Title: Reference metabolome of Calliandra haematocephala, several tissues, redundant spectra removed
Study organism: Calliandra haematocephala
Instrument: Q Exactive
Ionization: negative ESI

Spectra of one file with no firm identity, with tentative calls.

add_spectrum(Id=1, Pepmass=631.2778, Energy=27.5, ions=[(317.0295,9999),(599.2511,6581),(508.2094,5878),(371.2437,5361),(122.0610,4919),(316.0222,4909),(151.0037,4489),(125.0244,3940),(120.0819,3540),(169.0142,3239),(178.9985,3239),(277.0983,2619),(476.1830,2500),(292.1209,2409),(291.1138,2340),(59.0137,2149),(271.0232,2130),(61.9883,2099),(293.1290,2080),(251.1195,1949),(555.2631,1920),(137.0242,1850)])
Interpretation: Tentative composition C34H39N4O8-.
Peaks:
59.0137 C2H3O2-
120.0819 C8H10N-
122.0610 C7H8NO-
125.0244 C6H5O3-
137.0242 C7H5O3-
169.0142 C7H5O5-
251.1195 C16H15N2O-
277.0983 C17H13N2O2-
291.1138 C18H15N2O2-
293.1290 C18H17N2O2-
317.0295 C13H7N3O7-•
476.1830 C26H26N3O6-
508.2094 C27H30N3O7-
555.2631 C32H35N4O5-
599.2511 C33H35N4O7-

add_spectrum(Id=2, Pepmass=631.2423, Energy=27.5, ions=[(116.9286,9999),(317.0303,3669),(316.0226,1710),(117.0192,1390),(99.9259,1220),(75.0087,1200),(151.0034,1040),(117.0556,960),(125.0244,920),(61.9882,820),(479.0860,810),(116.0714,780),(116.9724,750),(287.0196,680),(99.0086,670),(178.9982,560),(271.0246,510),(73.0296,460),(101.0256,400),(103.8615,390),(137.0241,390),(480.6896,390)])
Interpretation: Fragments with one fitting formula: 125.0244 C6H5O3-, 117.0556 C5H9O3-, 117.0192 C4H5O4-, 116.0714 C5H10NO2-, 99.0086 C4H3O3-, 75.0087 C2H3O3-. Formula: undetermined. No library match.

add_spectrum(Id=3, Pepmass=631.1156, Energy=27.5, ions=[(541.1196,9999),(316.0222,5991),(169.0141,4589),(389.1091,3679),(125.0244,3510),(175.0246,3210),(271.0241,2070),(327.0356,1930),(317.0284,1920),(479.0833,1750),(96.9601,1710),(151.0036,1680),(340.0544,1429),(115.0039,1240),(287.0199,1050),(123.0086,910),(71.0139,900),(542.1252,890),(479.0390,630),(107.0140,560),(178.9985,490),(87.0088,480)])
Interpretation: Fragments with one fitting formula: 125.0244 C6H5O3-, 115.0039 C4H3O4-, 71.0139 C3H3O2-. Formula: undetermined. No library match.

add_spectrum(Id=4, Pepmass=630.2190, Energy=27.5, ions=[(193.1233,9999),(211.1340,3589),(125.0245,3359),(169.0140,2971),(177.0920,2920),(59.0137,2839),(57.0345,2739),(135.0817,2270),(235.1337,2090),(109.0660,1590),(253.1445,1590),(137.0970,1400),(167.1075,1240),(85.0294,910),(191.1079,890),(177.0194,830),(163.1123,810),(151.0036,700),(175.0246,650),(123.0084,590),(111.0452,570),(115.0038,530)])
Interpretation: Ranked ion formulas (unconfirmed): C31H36NO13- (score 0.76, explains 94%). The first would be C31H37NO13 as [M-H]-. If C31H36NO13-: peaks explained: 253.1445 C14H21O4-, 235.1337 C14H19O3-, 211.1340 C12H19O3-, 193.1233 C12H17O2-, 191.1079 C12H15O2-, 177.0920 C11H13O2-, 177.0194 C9H5O4-, 175.0246 C6H7O6-, 169.0140 C7H5O5-, 167.1075 C10H15O2-, 163.1123 C11H15O-, 137.0970 C9H13O-, 135.0817 C9H11O-, 125.0245 C6H5O3-, 115.0038 C4H3O4-, 111.0452 C6H7O2-, 109.0660 C7H9O-, 85.0294 C4H5O2-, 59.0137 C2H3O2-, 57.0345 C3H5O-. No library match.

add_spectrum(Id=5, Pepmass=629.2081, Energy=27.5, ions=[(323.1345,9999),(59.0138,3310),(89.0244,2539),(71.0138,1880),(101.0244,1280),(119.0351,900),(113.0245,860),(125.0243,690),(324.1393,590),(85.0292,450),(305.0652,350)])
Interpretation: Likely formula C28H38O16 ([M-H]-, ion C28H37O16-).
Peaks:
59.0138 C2H3O2-
71.0138 C3H3O2-
85.0292 C4H5O2-
89.0244 C3H5O3-
101.0244 C4H5O3-
113.0245 C5H5O3-
119.0351 C4H7O4-
125.0243 C6H5O3-
323.1345 C13H23O9-

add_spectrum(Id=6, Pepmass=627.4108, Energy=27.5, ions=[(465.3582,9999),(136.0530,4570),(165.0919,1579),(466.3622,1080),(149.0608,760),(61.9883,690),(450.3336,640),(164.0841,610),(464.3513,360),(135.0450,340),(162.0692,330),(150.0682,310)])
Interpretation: Tentative composition C34H59O10-.
Peaks:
136.0530 C8H8O2-•
149.0608 C9H9O2-
165.0919 C10H13O2-
465.3582 C28H49O5-

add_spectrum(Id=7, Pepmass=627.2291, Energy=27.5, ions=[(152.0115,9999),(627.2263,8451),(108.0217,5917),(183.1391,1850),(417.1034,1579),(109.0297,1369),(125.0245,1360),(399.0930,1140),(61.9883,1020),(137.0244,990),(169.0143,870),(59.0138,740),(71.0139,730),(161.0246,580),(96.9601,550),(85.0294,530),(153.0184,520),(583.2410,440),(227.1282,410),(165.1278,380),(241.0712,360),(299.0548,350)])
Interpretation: Fragments with one fitting formula: 125.0245 C6H5O3-, 109.0297 C6H5O2-, 85.0294 C4H5O2-, 71.0139 C3H3O2-, 59.0138 C2H3O2-. Ranked ion formulas (unconfirmed): C34H35N4O6S- (score 0.11, explains 100%). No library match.

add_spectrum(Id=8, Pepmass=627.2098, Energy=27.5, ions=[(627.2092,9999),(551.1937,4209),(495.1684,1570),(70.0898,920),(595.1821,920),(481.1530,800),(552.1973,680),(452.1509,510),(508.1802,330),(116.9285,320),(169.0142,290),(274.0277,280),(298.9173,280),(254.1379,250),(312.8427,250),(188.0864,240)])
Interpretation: Precursor loses C5H8O4 to 495.1684, C6H10O4 to 481.1530. Formula: undetermined. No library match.

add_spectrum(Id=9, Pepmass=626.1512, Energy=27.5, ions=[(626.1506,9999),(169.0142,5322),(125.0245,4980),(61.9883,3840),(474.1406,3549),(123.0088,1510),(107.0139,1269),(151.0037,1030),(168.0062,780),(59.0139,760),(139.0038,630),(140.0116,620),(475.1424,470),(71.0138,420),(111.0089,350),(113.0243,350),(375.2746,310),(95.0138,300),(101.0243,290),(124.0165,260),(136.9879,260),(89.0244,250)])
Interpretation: Ranked ion formulas (unconfirmed): C30H28NO14- (score 0.78, explains 94%). If C30H28NO14-: fragment formulas: 474.1406 C23H24NO10-, 169.0142 C7H5O5-, 125.0245 C6H5O3-, 113.0243 C5H5O3-, 111.0089 C5H3O3-, 101.0243 C4H5O3-, 95.0138 C5H3O2-, 89.0244 C3H5O3-, 71.0138 C3H3O2-, 59.0139 C2H3O2-. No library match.

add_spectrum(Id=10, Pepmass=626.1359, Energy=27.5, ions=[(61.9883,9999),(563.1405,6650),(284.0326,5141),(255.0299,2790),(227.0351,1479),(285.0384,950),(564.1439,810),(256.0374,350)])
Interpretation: Ranked ion formulas (unconfirmed): C19H33NO20P- (score 0.08, explains 100%). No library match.

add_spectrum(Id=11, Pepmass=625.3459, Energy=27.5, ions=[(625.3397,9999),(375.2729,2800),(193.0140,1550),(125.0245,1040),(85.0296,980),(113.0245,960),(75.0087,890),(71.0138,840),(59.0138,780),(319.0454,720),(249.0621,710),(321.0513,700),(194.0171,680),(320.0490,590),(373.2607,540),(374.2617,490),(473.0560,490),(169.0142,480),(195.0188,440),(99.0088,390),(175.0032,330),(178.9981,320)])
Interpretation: Fragments with one fitting formula: 125.0245 C6H5O3-, 113.0245 C5H5O3-, 99.0088 C4H3O3-, 85.0296 C4H5O2-, 75.0087 C2H3O3-, 71.0138 C3H3O2-, 59.0138 C2H3O2-. Formula: undetermined. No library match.

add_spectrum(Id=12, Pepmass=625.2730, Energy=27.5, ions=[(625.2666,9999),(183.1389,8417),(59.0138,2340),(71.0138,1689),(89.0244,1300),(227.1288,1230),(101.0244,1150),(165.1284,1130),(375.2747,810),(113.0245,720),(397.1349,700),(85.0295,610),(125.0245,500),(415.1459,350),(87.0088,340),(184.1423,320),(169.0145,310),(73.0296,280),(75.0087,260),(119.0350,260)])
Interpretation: Ranked ion formulas (unconfirmed): C27H45O16- (score 0.63, explains 97%). If C27H45O16-: fragments: 415.1459 C15H27O13-, 397.1349 C15H25O12-, 375.2747 C20H39O6-, 227.1288 C12H19O4-, 183.1389 C11H19O2-, 165.1284 C11H17O-, 125.0245 C6H5O3-, 113.0245 C5H5O3-, 101.0244 C4H5O3-, 89.0244 C3H5O3-, 87.0088 C3H3O3-, 85.0295 C4H5O2-, 71.0138 C3H3O2-, 59.0138 C2H3O2-. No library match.

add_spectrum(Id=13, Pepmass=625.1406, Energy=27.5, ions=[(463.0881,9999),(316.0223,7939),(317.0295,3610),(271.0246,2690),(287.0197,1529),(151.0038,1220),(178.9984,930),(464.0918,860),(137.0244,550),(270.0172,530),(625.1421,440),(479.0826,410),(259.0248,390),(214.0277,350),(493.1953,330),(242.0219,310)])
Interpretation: [M-H]- of C27H30O17; a weak lead is CC1OC(OC2C(O)C(CO)OC(Oc3c(-c4cc(O)c(O)c(O)c4)oc4cc(O)cc(O)c4c3=O)C2O)C(O)C(O)C1O or something close to it. Likely class: Flavonoids.
Peaks:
137.0244 C7H5O3-
316.0223 C15H8O8-•
463.0881 C21H19O12-
479.0826 C21H19O13-
625.1421 precursor

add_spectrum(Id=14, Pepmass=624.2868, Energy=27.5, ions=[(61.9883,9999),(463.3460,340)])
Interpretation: Ranked ion formulas (unconfirmed): C27H46NO15- (score 0.77, explains 88%). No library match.

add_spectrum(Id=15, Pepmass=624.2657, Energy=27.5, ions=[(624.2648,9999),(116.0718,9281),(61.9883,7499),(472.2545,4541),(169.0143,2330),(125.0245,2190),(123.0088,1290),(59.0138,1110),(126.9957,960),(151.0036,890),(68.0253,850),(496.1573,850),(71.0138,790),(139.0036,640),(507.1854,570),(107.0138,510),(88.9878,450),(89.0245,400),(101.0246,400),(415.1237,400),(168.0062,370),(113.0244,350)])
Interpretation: Ranked ion formulas (unconfirmed): C34H44NO6P2- (score 0.70, explains 96%). If C34H44NO6P2-: peaks explained: 507.1854 C29H33O4P2-, 415.1237 C22H25O4P2-, 125.0245 C6H5O3-, 116.0718 C5H10NO2-, 101.0246 C4H5O3-, 89.0245 C3H5O3-, 71.0138 C3H3O2-, 59.0138 C2H3O2-. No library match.
